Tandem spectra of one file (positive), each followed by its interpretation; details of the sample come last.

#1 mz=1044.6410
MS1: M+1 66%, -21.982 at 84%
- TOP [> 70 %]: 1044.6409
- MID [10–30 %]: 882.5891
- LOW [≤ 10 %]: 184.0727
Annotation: [M+Na]+ of C52H95NO18; a weak lead is iGb3Cer d18:0/16:2, CCCC=CCC=CCCCCCCCC(=O)NC(COC1OC(CO)C(OC2OC(CO)C(O)C(OC3OC(CO)C(O)C(O)C3O)C2O)C(O)C1O)C(O)CCCCCCCCCCCCCCC or something close to it. Likely class: Sphingolipids. Another ion of the same compound would help confirm this. (p = 0.52). Observed at 7.8 min. Energy setting: 25.
Annotated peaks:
- m/z 184.0727 C10H11NNaO+
- m/z 1044.6409 C52H95NNaO18+ (precursor)

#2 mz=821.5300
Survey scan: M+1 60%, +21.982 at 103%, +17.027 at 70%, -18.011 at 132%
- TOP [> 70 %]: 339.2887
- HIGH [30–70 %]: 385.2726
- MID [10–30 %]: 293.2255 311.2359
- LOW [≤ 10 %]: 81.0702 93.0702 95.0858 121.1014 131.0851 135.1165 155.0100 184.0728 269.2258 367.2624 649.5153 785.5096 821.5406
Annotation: Ion C46H78O10P+, likely [M+H]+ of C46H77O10P; structure open. (p = 0.84). Observed at 7.8 min. Energy setting: 25.
Annotated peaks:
- m/z 81.0702 C6H9+
- m/z 95.0858 C7H11+
- m/z 269.2258 C20H29+
- m/z 293.2255 C22H29+
- m/z 339.2887 C21H39O3+
- m/z 385.2726 C18H42O6P+
- m/z 785.5096 C46H74O8P+ (loss of 2 H2O)
- m/z 821.5406 C46H78O10P+ (precursor)

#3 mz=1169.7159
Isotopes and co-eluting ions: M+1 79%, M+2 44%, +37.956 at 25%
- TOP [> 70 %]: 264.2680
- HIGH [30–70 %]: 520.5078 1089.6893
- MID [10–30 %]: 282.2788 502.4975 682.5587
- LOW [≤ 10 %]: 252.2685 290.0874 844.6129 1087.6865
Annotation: Ion formula probably C57H105N2O22+. (p = 0.63). Observed at 7.7 min. Energy setting: 25.
Annotated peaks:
- m/z 252.2685 C17H34N+
- m/z 264.2680 C18H34N+
- m/z 282.2788 C18H36NO+
- m/z 290.0874 C11H16NO8+
- m/z 502.4975 C34H64NO+
- m/z 844.6129 C46H86NO12+
- m/z 1089.6893 C52H101N2O21+ (loss of C5H4O)

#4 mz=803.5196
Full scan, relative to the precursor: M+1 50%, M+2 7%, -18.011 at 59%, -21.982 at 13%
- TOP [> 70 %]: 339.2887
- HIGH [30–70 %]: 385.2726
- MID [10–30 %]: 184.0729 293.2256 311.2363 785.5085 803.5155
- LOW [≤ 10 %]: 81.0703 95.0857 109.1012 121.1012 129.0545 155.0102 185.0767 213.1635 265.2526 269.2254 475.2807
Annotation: Ion formula probably C46H76O9P+. Another ion of the same compound would help confirm this. (p = 0.68). Observed at 7.7 min. Energy setting: 25.
Annotated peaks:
- m/z 81.0703 C6H9+
- m/z 95.0857 C7H11+
- m/z 109.1012 C8H13+
- m/z 155.0102 C3H8O5P+
- m/z 184.0729 C9H12O4+•
- m/z 293.2256 C22H29+
- m/z 311.2363 C22H31O+
- m/z 339.2887 C21H39O3+
- m/z 385.2726 C18H42O6P+
- m/z 475.2807 C24H44O7P+
- m/z 803.5155 C46H76O9P+ (precursor)

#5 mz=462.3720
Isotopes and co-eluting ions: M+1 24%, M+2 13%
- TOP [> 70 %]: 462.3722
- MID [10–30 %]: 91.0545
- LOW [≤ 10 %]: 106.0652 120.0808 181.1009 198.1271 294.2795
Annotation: Likely the lipid FA 18:1 amide of dibenzylamine (C32H47NO, [M+H]+). (p = 0.70). Observed at 7.7 min. Energy setting: 25.
Annotated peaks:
- m/z 91.0545 C7H7+
- m/z 106.0652 C7H8N+
- m/z 120.0808 C8H10N+
- m/z 181.1009 C14H13+
- m/z 198.1271 C14H16N+
- m/z 294.2795 C19H36NO+
- m/z 462.3722 C32H48NO+ (precursor)

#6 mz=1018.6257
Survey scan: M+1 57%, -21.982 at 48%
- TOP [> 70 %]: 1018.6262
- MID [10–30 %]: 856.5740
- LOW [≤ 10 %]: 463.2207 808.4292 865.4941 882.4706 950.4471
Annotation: [M+Na]+ of C50H93NO18; a weak lead is CCCCCCCC=CC(O)C(COC1OC(CO)C(OC2OC(CO)C(OC3OC(CO)C(O)C(O)C3O)C(O)C2O)C(O)C1O)NC(=O)CCCCCCCCCCCCCCCCCCC or something close to it. Likely class: Sphingolipids. Another ion of the same compound would help confirm this. (p = 0.52). Observed at 7.7 min. Energy setting: 25.
Annotated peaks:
- m/z 808.4292 C36H67NNaO17+
- m/z 856.5740 C44H83NNaO13+
- m/z 1018.6262 C50H93NNaO18+ (precursor)

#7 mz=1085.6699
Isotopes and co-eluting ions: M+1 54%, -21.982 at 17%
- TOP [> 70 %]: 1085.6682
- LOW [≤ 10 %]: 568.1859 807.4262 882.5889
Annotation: Ion C54H98N2NaO18+, likely [M+Na]+ of C54H98N2O18; structure open. (p = 0.84). Observed at 7.7 min. Energy setting: 25.
Chance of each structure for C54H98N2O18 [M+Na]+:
- GA2 d18:1/16:1, CCCCCCC=CCCCCCCCC(=O)NC(COC1OC(CO)C(OC2OC(CO)C(OC3OC(CO)C(O)C(O)C3NC(C)=O)C(O)C2O)C(O)C1O)C(O)C=CCCCCCCCCCCCCC: 0.19
- something else: 0.81

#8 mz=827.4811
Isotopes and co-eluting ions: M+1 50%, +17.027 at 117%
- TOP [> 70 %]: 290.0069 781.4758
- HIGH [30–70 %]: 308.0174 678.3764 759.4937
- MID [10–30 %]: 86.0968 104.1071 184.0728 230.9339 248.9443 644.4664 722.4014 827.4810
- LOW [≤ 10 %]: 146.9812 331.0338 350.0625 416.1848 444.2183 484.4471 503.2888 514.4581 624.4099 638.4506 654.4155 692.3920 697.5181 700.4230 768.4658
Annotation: Small ions: 104.1071 C5H14NO+, 86.0968 C5H12N+. No formula scored well. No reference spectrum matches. Observed at 7.8 min. Energy setting: 25.

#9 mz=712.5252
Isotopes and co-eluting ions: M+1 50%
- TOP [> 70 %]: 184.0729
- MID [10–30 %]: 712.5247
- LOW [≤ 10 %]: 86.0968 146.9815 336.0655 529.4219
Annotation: Ion formula probably C40H75NO7P+. (p = 0.83). Observed at 7.7 min. Energy setting: 25.
Annotated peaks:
- m/z 184.0729 C5H15NO4P+
- m/z 712.5247 C40H75NO7P+ (precursor)

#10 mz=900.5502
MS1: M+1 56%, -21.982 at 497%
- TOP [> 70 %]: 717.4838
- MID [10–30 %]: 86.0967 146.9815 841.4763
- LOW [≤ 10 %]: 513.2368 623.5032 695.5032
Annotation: Likely the lipid PC 44:12 (C52H80NO8P, [M+Na]+). (p = 0.74). Observed at 7.7 min. Energy setting: 25.
Annotated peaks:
- m/z 86.0967 C5H12N+
- m/z 146.9815 C2H5NaO4P+
- m/z 841.4763 C49H71NaO8P+ (loss of C3H9N)

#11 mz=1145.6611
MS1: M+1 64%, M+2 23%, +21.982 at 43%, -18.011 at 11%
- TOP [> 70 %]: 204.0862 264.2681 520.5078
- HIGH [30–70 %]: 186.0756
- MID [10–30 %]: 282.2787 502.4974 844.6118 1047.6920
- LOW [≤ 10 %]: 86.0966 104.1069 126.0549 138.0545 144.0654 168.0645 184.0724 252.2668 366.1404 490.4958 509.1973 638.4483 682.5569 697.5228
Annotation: Small ions: 144.0654 C6H10NO3+, 126.0549 C6H8NO2+, 104.1069 C5H14NO+. No formula scored well. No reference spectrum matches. Observed at 7.7 min. Energy setting: 25.

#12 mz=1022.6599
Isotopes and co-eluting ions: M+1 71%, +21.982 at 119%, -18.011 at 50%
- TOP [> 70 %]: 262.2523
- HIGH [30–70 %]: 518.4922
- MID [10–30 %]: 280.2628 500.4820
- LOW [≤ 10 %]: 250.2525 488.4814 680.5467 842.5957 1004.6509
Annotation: Ion C52H96NO18+, likely [M+H]+ of C52H95NO18; structure open. Likely class: Sphingolipids. (p = 0.97). Observed at 7.8 min. Energy setting: 25.
Chance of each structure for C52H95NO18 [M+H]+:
- CCCCCCCCCC=CCCC=CC(O)C(COC1OC(CO)C(OC2OC(CO)C(OC3OC(CO)C(O)C(O)C3O)C(O)C2O)C(O)C1O)NC(=O)CCCCCCCCCCCCCCC: 0.10
- something else: 0.90
Annotated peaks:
- m/z 250.2525 C17H32N+
- m/z 262.2523 C18H32N+
- m/z 280.2628 C18H34NO+
- m/z 488.4814 C33H62NO+
- m/z 500.4820 C34H62NO+
- m/z 518.4922 C34H64NO2+
- m/z 1004.6509 C52H94NO17+ (loss of H2O)

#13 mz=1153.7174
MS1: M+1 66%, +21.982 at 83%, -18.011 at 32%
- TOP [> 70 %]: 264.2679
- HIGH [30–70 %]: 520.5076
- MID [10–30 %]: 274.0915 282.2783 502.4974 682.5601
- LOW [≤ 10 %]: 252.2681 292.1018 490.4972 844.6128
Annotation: [M+H]+ of C57H104N2O21; a weak lead is GM3 d18:1/16:0, CCCCCCCCCCCCCC=CC(O)C(COC1OC(CO)C(OC2OC(CO)C(O)C(OC3(C(=O)O)CC(O)C(NC(C)=O)C(C(O)C(O)CO)O3)C2O)C(O)C1O)NC(=O)CCCCCCCCCCCCCCC or something close to it. Likely class: Sphingolipids. (p = 0.58). Observed at 7.7 min. Energy setting: 25.
Chance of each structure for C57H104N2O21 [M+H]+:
- GM3 d18:1/16:0, CCCCCCCCCCCCCC=CC(O)C(COC1OC(CO)C(OC2OC(CO)C(O)C(OC3(C(=O)O)CC(O)C(NC(C)=O)C(C(O)C(O)CO)O3)C2O)C(O)C1O)NC(=O)CCCCCCCCCCCCCCC: 0.58
- something else: 0.42
Annotated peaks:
- m/z 252.2681 C17H34N+
- m/z 264.2679 C18H34N+
- m/z 274.0915 C11H16NO7+
- m/z 282.2783 C18H36NO+
- m/z 502.4974 C34H64NO+
- m/z 682.5601 C40H76NO7+
- m/z 844.6128 C46H86NO12+

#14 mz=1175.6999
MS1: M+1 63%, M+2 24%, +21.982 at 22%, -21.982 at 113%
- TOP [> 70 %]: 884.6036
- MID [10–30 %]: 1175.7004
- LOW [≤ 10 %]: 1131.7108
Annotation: Ion formula C57H104N2NaO21+; adduct and structure open. Observed at 7.7 min. Energy setting: 25.

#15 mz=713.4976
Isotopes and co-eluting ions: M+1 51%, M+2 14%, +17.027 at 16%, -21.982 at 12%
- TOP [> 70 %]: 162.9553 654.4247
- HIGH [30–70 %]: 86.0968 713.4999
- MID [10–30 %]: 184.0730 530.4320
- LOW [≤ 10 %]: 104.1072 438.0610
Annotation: Likely the lipid SM 32:1;O2 (C37H75N2O6P, [M+K]+). Another ion of the same compound would help confirm this. (p = 0.88). Observed at 7.8 min. Energy setting: 25.
Annotated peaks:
- m/z 86.0968 C5H12N+
- m/z 162.9553 C2H5KO4P+
- m/z 654.4247 C34H66KNO6P+ (loss of C3H9N)
- m/z 713.4999 C37H75KN2O6P+ (precursor)

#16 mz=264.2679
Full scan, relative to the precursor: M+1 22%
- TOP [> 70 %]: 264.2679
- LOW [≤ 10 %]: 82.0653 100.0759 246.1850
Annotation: Ion formula C18H34N+; adduct and structure open. May be an in-source fragment. Observed at 7.7 min. Energy setting: 25.

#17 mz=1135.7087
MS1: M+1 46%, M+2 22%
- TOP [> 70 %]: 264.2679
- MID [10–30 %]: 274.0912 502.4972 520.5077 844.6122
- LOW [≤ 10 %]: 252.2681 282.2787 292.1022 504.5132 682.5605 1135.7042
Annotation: [M+H-H2O]+ of C57H104N2O21; a weak lead is GM3 d18:1/16:0, CCCCCCCCCCCCCC=CC(O)C(COC1OC(CO)C(OC2OC(CO)C(O)C(OC3(C(=O)O)CC(O)C(NC(C)=O)C(C(O)C(O)CO)O3)C2O)C(O)C1O)NC(=O)CCCCCCCCCCCCCCC or something close to it. Likely class: Sphingolipids. (p = 0.51). Observed at 7.7 min. Energy setting: 25.
Chance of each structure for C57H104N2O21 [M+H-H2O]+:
- GM3 d18:1/16:0, CCCCCCCCCCCCCC=CC(O)C(COC1OC(CO)C(OC2OC(CO)C(O)C(OC3(C(=O)O)CC(O)C(NC(C)=O)C(C(O)C(O)CO)O3)C2O)C(O)C1O)NC(=O)CCCCCCCCCCCCCCC: 0.30
- something else: 0.70
Annotated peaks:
- m/z 252.2681 C17H34N+
- m/z 264.2679 C18H34N+
- m/z 274.0912 C11H16NO7+
- m/z 282.2787 C18H36NO+
- m/z 292.1022 C11H18NO8+
- m/z 502.4972 C34H64NO+
- m/z 504.5132 C34H66NO+
- m/z 682.5605 C40H76NO7+
- m/z 1135.7042 C57H103N2O20+ (precursor)

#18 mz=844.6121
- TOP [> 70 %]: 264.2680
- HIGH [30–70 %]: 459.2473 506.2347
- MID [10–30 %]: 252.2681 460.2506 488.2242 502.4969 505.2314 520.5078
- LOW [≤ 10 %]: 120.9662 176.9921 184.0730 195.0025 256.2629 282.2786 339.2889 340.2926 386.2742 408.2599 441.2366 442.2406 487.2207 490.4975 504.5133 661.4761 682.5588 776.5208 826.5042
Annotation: A weak lead: Hex2Cer 34:1;O2, C46H87NO13, [M+H-H2O]+. (p = 0.53) The spectrum may be mixed. Observed at 7.7 min. Energy setting: 25.
Annotated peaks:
- m/z 252.2681 C17H34N+
- m/z 264.2680 C18H34N+
- m/z 282.2786 C18H36NO+
- m/z 339.2889 C21H39O3+
- m/z 459.2473 C22H37NO9+•
- m/z 488.2242 C23H36O11+•
- m/z 502.4969 C34H64NO+
- m/z 504.5133 C34H66NO+
- m/z 506.2347 C23H38O12+•
- m/z 520.5078 C34H66NO2+

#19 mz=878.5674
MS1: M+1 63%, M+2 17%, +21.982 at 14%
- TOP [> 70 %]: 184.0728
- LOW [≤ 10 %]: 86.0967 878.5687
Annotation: Likely the lipid PC 44:12 (C52H80NO8P, [M+H]+). (p = 0.86). Observed at 7.7 min. Energy setting: 25.
Annotated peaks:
- m/z 86.0967 C5H12N+
- m/z 184.0728 C5H15NO4P+
- m/z 878.5687 C52H81NO8P+ (precursor)

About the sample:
Organism or sample type: Homo sapiens
Acquired on: ABI Sciex 6600 TripleTOF
Run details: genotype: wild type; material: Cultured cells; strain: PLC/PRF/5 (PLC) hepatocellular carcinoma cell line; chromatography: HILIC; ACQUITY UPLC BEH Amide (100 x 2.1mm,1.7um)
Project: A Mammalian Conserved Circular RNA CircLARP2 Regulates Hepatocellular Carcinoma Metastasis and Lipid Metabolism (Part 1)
